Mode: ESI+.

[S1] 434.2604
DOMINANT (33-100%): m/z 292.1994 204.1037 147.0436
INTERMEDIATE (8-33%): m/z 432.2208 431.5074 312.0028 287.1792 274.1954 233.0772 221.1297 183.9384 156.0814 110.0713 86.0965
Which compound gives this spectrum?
Fragments with one fitting formula: 156.0814 C11H10N+, 86.0965 C5H12N+. No confident formula. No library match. Retention 170 s.

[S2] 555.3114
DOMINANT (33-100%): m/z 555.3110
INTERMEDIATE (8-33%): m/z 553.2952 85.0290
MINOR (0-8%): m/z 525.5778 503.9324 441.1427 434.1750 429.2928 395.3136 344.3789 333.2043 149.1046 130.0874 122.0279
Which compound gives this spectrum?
Fragments with one fitting formula: 130.0874 C6H12NO2+, 85.0290 C4H5O2+. No confident formula. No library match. Retention 286 s.

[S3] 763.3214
DOMINANT (33-100%): m/z 475.1717 299.1399 [C17H19N2O3+]
INTERMEDIATE (8-33%): m/z 761.3110 476.1743 300.1420 241.1340 [C15H17N2O+]
MINOR (0-8%): m/z 477.1787 457.1604 301.1492 271.1423 242.1413 240.1265 225.1041
What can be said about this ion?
C39H47N4O12+; most likely C39H46N4O12 as [M+H]+. No structure assigned. Class: Tetrapyrroles and derivatives. Confidence 0.72. Retention 308 s.

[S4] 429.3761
DOMINANT (33-100%): m/z 165.0919 [C10H13O2+]
INTERMEDIATE (8-33%): m/z 427.3569 427.2828 409.1390 373.2312 369.2178 361.1866 324.8726 268.1331 267.1875 179.1162 140.9959 137.0955 [C9H13O+] 119.0876
Which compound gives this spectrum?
Ion formula probably C29H49O2+. A better scan would help confirm this. Confidence 0.75. Retention 322 s.

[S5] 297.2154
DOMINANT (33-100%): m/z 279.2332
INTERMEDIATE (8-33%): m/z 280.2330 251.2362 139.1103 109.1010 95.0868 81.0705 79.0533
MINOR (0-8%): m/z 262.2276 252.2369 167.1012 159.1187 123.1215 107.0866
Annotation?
Fragments with one fitting formula: 109.1010 C8H13+, 95.0868 C7H11+, 81.0705 C6H9+. No confident formula. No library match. Retention 374 s.

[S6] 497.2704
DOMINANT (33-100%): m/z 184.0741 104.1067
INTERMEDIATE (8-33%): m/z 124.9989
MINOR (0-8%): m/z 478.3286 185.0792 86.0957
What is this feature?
Fragments with one fitting formula: 104.1067 C5H14NO+, 86.0957 C5H12N+. No confident formula. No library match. Retention 374 s.

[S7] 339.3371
DOMINANT (33-100%): m/z 298.3106 [C19H40NO+ loss of C2H3N]
INTERMEDIATE (8-33%): m/z 337.1092 299.3141
MINOR (0-8%): m/z 339.3418 301.3160 102.0973
What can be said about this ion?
Ion formula probably C21H43N2O+. This ion alone may not settle the call. Confidence 0.56. Retention 488 s.

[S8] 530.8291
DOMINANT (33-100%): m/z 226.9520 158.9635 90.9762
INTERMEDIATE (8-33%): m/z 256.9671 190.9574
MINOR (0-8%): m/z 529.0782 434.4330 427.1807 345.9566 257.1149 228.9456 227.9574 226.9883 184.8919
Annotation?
Likely inorganic or metal-containing ion. Confidence 0.80. Retention 630 s.

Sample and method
Organism: Homo sapiens
MS platform: impact
Material: feces
Time: day 18
Extract: ethanol-water (9:1)
Clinical group: healthy
Method: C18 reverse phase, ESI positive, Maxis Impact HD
Data set: Malawi Legume Study
Repository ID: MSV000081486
